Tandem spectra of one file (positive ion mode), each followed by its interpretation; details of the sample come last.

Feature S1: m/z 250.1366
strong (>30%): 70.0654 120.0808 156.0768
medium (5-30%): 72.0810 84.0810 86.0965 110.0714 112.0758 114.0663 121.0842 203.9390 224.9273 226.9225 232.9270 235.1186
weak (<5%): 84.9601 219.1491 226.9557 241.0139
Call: Fragments with one fitting formula: 120.0808 C8H10N+, 110.0714 C5H8N3+, 86.0965 C5H12N+, 84.0810 C5H10N+, 72.0810 C4H10N+, 70.0654 C4H8N+. Possible markers: 120.0808 (phenylalanine immonium), 110.0714 (histidine immonium), 86.0965 (leucine or isoleucine immonium). Formula: undetermined. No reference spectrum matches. Retention 45 s.

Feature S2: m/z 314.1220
strong (>30%): 70.0654 [C4H8N+] 84.0809 [C5H10N+] 165.0544 [C9H9O3+] 250.1070 [C13H16NO4+] 278.1019 [C14H16NO5+] 296.1119 [C14H18NO6+]
medium (5-30%): 86.0964 [C5H12N+] 107.0491 [C7H7O+] 110.0712 114.0550 [C5H8NO2+] 116.0705 [C5H10NO2+] 123.0442 [C7H7O2+] 136.0757 [C8H10NO+] 137.0455 147.0436 [C9H7O2+] 148.0757 [C9H10NO+] 149.0596 [C9H9O2+] 171.1124 199.1074 268.1175 [C13H18NO5+] 295.1305 314.1227 [C14H20NO7+ (precursor)]
Call: Tentative composition C14H20NO7+. Estimated probability 0.54. Retention 25 s.

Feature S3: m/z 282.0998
strong (>30%): 133.0317 [C5H9O2S+] 246.0793 [C10H16NO4S+] 264.0910 [C10H18NO5S+]
medium (5-30%): 61.0110 [C2H5S+] 70.0654 [C4H8N+] 81.0336 [C5H5O+] 84.0808 [C5H10N+] 88.0394 [C3H6NO2+] 104.0528 [C4H10NS+] 130.0863 [C6H12NO2+] 131.0577 134.0599 [C8H8NO+] 136.0756 [C8H10NO+] 150.0587 [C5H12NO2S+] 150.0772 154.0499 [C7H8NO3+] 170.0809 [C8H12NO3+] 182.0634 [C9H12NOS+] 190.0715 [C7H12NO5+] 200.0737 [C9H14NO2S+] 218.0845 [C9H16NO3S+] 228.0687 [C10H14NO3S+]
Call: Ion C10H20NO6S+, likely [M+H]+ of C10H19NO6S; structure open. Estimated probability 0.84. Retention 22 s.
Chance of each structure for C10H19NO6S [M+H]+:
- CSCCC(NCC(=O)C(O)C(O)CO)C(=O)O: 0.12
- not listed: 0.88

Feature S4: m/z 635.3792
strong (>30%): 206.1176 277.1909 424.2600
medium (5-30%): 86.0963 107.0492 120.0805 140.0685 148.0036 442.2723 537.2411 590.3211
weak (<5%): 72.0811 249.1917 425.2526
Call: Fragments with one fitting formula: 120.0805 C8H10N+, 107.0492 C7H7O+, 86.0963 C5H12N+. Possible markers: 86.0963 (leucine or isoleucine immonium). Formula: undetermined. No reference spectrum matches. Retention 236 s.

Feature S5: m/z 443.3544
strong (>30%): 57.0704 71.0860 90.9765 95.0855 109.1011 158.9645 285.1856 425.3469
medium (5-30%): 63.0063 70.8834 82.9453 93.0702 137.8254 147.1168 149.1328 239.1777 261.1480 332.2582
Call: Fragments with one fitting formula: 149.1328 C11H17+, 147.1168 C11H15+, 109.1011 C8H13+, 95.0855 C7H11+, 93.0702 C7H9+, 71.0860 C5H11+, 57.0704 C4H9+. Formula: undetermined. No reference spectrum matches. Retention 434 s.

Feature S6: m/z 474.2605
strong (>30%): 72.0811 [C4H10N+] 222.1127 [C12H16NO3+] 474.2602 [C25H36N3O6+ (precursor)]
medium (5-30%): 70.0653 [C4H8N+] 86.0965 [C5H12N+] 123.0440 [C7H7O2+] 165.0549 [C9H9O3+] 221.1285 [C12H17N2O2+] 223.1166 292.2015 [C16H26N3O2+] 293.1847 457.2337 [C25H33N2O6+]
weak (<5%): 84.0445 [C4H6NO+] 84.0807 [C5H10N+] 112.1120 [C7H14N+] 236.1281 [C13H18NO3+] 310.2124 [C16H28N3O3+]
Call: Tentatively NCCCCN(CCCNC(=O)CCc1ccc(O)c(O)c1)C(=O)CCc1ccc(O)c(O)c1 or a related isomer (C25H35N3O6, [M+H]+). Estimated probability 0.52. Retention 144 s.
Chance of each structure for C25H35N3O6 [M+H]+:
- NCCCCN(CCCNC(=O)CCc1ccc(O)c(O)c1)C(=O)CCc1ccc(O)c(O)c1: 0.31
- Di-dihydrocaffeoyl spermidine, O=C(CCc1ccc(O)c(O)c1)NCCCCNCCCNC(=O)CCc1ccc(O)c(O)c1: 0.14
- NCCCN(CCCCNC(=O)CCc1ccc(O)c(O)c1)C(=O)CCc1ccc(O)c(O)c1: 0.07
- NCCCNCCCCN(C(=O)CCc1ccc(O)c(O)c1)C(=O)CCc1ccc(O)c(O)c1: 0.06
- not listed: 0.42

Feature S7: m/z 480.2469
strong (>30%): 480.2471 [C25H35N3NaO5+ (precursor)]
medium (5-30%): 70.0654 [C4H8N+] 72.0811 [C4H10N+] 84.0808 [C5H10N+] 86.0965 [C5H12N+] 116.0705 [C5H10NO2+]
weak (<5%): 74.0603 [C3H8NO+] 84.0446 [C4H6NO+] 88.0397 [C3H6NO2+] 110.0708 [C5H8N3+] 118.0871 [C5H12NO2+] 129.1017 [C6H13N2O+] 136.0759 [C8H10NO+] 145.1738 156.0765 [C6H10N3O2+] 158.9147 194.9344 285.8320
Call: Ion C25H35N3NaO5+, likely [M+Na]+ of C25H35N3O5; structure open. Another ion of the same compound would help confirm this. Estimated probability 0.86. Retention 158 s.

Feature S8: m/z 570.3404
strong (>30%): 184.0734 [C5H15NO4P+]
medium (5-30%): 86.0967 [C5H12N+] 104.1071 [C5H14NO+]
Call: A weak lead: LPC 18:1;O3, C26H52NO10P, [M+H]+. Estimated probability 0.92. Retention 223 s.

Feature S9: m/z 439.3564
strong (>30%): 144.1020 189.1643 [C14H21+] 191.1792 [C14H23+] 203.1799 [C15H23+]
medium (5-30%): 81.0700 [C6H9+] 95.0856 [C7H11+] 107.0855 [C8H11+] 109.1011 [C8H13+] 119.0855 [C9H11+] 121.1010 [C9H13+] 123.1167 [C9H15+] 133.1011 [C10H13+] 135.1168 [C10H15+] 145.1035 147.1170 [C11H15+] 149.1326 [C11H17+] 159.1166 [C12H15+] 173.1326 [C13H17+] 201.1638 [C15H21+] 205.1954 [C15H25+] 355.2612 356.2678
Call: The ion is C30H47O2+. Estimated probability 1.00. Retention 284 s.

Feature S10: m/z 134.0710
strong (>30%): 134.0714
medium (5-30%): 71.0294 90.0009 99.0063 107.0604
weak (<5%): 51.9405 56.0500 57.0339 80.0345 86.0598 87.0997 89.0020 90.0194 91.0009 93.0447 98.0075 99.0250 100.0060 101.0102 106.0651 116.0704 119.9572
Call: The ion is C7H8N3+. This scan alone may not settle the call. Retention 337 s.

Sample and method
Species: Mus musculus
Acquired on: Q Exactive
Study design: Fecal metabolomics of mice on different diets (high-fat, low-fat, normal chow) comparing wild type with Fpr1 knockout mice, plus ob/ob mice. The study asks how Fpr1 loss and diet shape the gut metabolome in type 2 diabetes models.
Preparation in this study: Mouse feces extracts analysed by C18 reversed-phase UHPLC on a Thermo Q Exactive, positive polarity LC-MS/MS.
Medium: normal chow diet
Material: feces
Genotype: ob/ob leptin-deficient
Study: SEED - Fpr1
